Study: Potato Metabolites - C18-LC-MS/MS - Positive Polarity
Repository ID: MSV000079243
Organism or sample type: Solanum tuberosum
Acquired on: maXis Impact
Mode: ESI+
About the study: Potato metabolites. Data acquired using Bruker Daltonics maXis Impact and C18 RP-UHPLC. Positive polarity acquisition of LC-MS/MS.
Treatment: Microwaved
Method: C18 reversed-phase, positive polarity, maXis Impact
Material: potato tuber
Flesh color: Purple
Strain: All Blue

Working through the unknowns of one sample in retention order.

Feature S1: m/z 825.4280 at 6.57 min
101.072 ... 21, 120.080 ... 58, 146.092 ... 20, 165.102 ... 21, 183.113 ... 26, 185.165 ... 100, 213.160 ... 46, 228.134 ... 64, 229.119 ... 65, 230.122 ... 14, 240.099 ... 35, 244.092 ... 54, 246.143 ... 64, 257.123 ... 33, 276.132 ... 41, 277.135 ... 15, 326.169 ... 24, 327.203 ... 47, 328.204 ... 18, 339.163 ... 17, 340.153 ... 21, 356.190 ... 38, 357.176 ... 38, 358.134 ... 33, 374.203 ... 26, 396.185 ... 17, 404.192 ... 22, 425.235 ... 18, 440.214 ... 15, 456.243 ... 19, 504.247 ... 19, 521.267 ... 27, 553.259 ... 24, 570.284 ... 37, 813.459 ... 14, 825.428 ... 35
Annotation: Low-mass fragments fit 146.092 C5H12N3O2+, 120.080 C8H10N+, 101.072 C4H9N2O+. Possible markers: 120.080 (phenylalanine immonium). No formula scored well. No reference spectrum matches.

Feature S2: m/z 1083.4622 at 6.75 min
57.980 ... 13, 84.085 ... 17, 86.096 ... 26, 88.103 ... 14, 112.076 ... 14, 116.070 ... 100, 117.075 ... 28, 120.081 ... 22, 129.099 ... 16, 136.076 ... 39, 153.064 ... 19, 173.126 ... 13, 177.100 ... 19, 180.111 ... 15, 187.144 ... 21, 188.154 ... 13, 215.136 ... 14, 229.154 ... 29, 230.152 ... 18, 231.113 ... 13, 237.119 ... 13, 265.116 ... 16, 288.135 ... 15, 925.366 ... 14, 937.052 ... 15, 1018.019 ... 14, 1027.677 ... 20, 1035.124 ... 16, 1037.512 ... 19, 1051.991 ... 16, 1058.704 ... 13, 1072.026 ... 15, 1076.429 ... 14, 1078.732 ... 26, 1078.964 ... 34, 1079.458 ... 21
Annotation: Low-mass fragments fit 136.076 C8H10NO+, 120.081 C8H10N+, 116.070 C5H10NO2+, 86.096 C5H12N+. Possible markers: 136.076 (tyrosine immonium), 120.081 (phenylalanine immonium), 86.096 (leucine or isoleucine immonium). No formula scored well. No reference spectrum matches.

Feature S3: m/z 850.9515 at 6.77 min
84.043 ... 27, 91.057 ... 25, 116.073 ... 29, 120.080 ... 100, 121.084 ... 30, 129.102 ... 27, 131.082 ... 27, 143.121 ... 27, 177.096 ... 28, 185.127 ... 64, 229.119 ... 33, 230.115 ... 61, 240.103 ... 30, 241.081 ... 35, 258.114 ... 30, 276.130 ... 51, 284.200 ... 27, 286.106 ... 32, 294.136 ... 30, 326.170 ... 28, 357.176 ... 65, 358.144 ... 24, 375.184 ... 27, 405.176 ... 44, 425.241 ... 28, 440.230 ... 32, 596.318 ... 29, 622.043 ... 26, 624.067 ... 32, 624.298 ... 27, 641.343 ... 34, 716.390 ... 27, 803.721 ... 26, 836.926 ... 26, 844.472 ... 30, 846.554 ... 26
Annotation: Low-mass fragments fit 120.080 C8H10N+. Possible markers: 120.080 (phenylalanine immonium). No formula scored well. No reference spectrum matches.

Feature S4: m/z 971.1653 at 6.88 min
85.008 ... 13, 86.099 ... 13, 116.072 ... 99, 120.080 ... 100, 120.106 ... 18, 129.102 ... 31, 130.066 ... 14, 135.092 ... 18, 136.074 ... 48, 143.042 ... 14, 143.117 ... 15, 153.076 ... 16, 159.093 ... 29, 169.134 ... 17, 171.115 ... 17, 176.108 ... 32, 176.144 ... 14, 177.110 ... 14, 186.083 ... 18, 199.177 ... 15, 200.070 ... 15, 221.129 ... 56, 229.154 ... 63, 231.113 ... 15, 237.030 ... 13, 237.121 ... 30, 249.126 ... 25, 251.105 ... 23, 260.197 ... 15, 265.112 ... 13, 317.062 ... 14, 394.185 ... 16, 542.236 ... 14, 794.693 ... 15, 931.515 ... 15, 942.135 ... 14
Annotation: Low-mass fragments fit 169.134 C9H17N2O+, 130.066 C9H8N+, 120.080 C8H10N+. Possible markers: 120.080 (phenylalanine immonium). No formula scored well. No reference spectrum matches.

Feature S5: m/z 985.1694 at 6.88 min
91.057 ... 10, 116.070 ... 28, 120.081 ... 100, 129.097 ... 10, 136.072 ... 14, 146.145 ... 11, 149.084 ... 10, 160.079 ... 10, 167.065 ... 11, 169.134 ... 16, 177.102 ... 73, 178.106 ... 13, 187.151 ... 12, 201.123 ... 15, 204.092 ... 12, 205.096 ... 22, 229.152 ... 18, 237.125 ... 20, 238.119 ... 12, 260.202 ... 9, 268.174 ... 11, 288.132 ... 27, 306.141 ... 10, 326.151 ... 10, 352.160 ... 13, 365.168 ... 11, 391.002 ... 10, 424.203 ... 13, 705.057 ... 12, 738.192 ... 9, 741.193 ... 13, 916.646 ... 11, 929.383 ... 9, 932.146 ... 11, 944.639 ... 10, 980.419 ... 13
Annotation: Low-mass fragments fit 120.081 C8H10N+, 116.070 C5H10NO2+. Possible markers: 120.081 (phenylalanine immonium). No formula scored well. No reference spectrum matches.
